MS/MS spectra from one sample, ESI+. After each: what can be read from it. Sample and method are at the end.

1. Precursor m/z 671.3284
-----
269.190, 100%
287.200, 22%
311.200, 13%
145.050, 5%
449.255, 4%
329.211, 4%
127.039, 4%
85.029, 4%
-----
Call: Ion C33H51O14+, likely [M+H]+ of C33H50O14; structure open. Likely class: Prenol lipids. Elutes at 273 s.
Peaks:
449.255: C25H37O7+
311.200: C21H27O2+
287.200: C19H27O2+
269.190: C19H25O+

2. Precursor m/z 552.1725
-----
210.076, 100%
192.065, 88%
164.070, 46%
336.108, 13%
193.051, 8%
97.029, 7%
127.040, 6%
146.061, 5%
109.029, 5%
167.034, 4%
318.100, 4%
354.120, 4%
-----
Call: Best ion formula, uncertain: C25H30NO13+. A better scan would help confirm this. Elutes at 266 s.
Peaks:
336.108: C16H18NO7+
210.076: C10H12NO4+
193.051: C10H9O4+
192.065: C10H10NO3+
167.034: C8H7O4+
164.070: C9H10NO2+
146.061: C9H8NO+
109.029: C6H5O2+
97.029: C5H5O2+

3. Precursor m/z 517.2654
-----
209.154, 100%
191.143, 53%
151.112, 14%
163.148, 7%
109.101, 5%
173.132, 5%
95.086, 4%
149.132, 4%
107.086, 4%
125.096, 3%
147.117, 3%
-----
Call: [M+H]+ of C25H40O11; a weak lead is Eriojaposide B, CC1=CC(=O)CC(C)(C)C1C=CC(C)OC1OC(COC2OC(C)C(O)C(O)C2O)C(O)C(O)C1O or something close to it. Likely class: Fatty Acyls. Elutes at 272 s.
Peaks:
209.154: C13H21O2+
191.143: C13H19O+
173.132: C13H17+
163.148: C12H19+
151.112: C10H15O+
149.132: C11H17+
109.101: C8H13+
95.086: C7H11+

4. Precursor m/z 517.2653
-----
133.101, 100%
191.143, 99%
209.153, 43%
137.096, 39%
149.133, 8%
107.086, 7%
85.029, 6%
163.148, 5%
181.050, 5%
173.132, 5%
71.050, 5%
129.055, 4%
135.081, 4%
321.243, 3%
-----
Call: [M+H]+ of C25H40O11; a weak lead is Gusanlungionoside A, CC1=CC(=O)CC(C)(C)C1C=CC(C)OC1OC(CO)C(O)C(O)C1OC1OC(C)C(O)C(O)C1O or something close to it. Elutes at 271 s.
Peaks:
209.153: C13H21O2+
191.143: C13H19O+
181.050: C9H9O4+
173.132: C13H17+
163.148: C12H19+
149.133: C11H17+
137.096: C9H13O+
133.101: C10H13+
107.086: C8H11+
85.029: C4H5O2+
71.050: C4H7O+
Chance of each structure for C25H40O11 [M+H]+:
Gusanlungionoside A, CC1=CC(=O)CC(C)(C)C1C=CC(C)OC1OC(CO)C(O)C(O)C1OC1OC(C)C(O)C(O)C1O, p=0.06
Eriojaposide B, CC1=CC(=O)CC(C)(C)C1C=CC(C)OC1OC(COC2OC(C)C(O)C(O)C2O)C(O)C(O)C1O, p=0.04
other, p=0.90

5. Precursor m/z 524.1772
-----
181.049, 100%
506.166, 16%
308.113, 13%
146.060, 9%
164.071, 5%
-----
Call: Ion C24H30NO12+, likely [M+H]+ of C24H29NO12; structure open. Elutes at 267 s.
Peaks:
506.166: C24H28NO11+
308.113: C15H18NO6+
181.049: C9H9O4+
164.071: C9H10NO2+
146.060: C9H8NO+

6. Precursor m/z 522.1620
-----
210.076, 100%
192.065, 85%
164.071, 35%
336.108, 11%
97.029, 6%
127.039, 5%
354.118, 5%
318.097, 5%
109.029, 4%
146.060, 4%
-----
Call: Tentative formulas, best first: C24H28NO12+ (score 0.58, explains 92%). Top candidate: [M+NH4]+ of C24H24O12. Assuming C24H28NO12+: fragment formulas: 354.118 C16H20NO8+, 336.108 C16H18NO7+, 318.097 C16H16NO6+, 210.076 C10H12NO4+, 192.065 C10H10NO3+, 164.071 C9H10NO2+, 109.029 C6H5O2+, 97.029 C5H5O2+. Elutes at 266 s.

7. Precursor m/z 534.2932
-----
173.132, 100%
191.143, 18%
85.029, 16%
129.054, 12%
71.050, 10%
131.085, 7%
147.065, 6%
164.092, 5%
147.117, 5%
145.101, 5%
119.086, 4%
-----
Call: Best ion formula, uncertain: C25H44NO11+. A better scan would help confirm this. Elutes at 264 s.
Peaks:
191.143: C13H19O+
173.132: C13H17+
164.092: C6H14NO4+
147.117: C11H15+
147.065: C6H11O4+
145.101: C11H13+
131.085: C10H11+
129.054: C6H9O3+
119.086: C9H11+
85.029: C4H5O2+
71.050: C4H7O+

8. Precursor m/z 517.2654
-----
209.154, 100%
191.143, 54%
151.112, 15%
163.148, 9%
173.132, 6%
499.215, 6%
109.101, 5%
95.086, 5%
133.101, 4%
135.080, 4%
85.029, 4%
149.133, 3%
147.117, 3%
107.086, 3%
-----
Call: [M+H]+ of C25H40O11; a weak lead is Eriojaposide B, CC1=CC(=O)CC(C)(C)C1C=CC(C)OC1OC(COC2OC(C)C(O)C(O)C2O)C(O)C(O)C1O or something close to it. Likely class: Fatty Acyls. Elutes at 273 s.
Peaks:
209.154: C13H21O2+
191.143: C13H19O+
173.132: C13H17+
163.148: C12H19+
151.112: C10H15O+
133.101: C10H13+
109.101: C8H13+
95.086: C7H11+

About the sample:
Source: Huernia zebrina
Instrument: Orbitrap Fusion
Setting: botanical garden, adult live plants
Material: leaf
Study: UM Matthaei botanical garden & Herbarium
